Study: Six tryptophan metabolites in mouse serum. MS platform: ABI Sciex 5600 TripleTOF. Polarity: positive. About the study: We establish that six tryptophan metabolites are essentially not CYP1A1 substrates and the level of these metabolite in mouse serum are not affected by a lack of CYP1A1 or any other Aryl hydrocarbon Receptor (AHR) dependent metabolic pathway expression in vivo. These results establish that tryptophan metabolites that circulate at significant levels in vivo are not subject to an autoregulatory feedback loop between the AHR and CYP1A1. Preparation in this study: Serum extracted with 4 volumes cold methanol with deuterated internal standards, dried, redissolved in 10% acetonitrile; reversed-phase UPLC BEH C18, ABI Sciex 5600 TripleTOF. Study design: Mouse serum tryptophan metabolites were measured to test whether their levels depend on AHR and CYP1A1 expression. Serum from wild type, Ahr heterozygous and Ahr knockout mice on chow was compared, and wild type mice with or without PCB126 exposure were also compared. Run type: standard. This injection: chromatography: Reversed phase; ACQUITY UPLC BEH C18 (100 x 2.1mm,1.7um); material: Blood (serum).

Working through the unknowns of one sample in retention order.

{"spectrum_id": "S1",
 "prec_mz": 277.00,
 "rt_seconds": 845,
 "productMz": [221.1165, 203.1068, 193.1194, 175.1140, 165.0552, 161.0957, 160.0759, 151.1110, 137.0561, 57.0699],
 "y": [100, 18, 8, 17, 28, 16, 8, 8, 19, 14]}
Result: No confident match or formula.

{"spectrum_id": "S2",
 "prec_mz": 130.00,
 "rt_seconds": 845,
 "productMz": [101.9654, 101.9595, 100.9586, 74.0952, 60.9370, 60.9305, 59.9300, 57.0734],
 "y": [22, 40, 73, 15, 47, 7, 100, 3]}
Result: Likely inorganic or metal-containing ion. (p = 0.80)

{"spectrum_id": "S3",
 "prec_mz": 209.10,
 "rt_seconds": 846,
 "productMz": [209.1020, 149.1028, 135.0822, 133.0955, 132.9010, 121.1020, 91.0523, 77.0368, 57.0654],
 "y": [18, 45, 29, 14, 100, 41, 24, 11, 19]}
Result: Likely inorganic or metal-containing ion. This scan alone may not settle the call. (p = 0.78)

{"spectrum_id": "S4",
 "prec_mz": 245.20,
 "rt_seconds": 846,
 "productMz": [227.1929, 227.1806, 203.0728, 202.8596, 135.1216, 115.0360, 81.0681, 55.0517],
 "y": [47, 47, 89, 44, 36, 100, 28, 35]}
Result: Likely inorganic or metal-containing ion. This scan alone may not settle the call. (p = 0.78)

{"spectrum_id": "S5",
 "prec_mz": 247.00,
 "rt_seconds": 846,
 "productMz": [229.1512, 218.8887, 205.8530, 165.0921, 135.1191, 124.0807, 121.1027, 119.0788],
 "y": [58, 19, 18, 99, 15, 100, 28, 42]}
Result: Likely inorganic or metal-containing ion. This scan alone may not settle the call. (p = 0.78)

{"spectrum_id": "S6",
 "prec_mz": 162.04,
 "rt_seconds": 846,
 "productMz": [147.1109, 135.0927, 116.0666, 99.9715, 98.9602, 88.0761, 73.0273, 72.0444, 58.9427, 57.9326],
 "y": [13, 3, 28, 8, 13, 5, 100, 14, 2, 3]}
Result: Unknown.

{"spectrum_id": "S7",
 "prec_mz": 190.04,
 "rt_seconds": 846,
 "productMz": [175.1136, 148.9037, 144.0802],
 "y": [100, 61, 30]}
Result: Likely inorganic or metal-containing ion. This scan alone may not settle the call. (p = 0.78)

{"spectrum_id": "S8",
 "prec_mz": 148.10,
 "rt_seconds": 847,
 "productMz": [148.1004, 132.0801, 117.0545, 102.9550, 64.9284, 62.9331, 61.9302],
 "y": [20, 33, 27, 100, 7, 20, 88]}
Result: Likely inorganic or metal-containing ion. This scan alone may not settle the call. (p = 0.78)
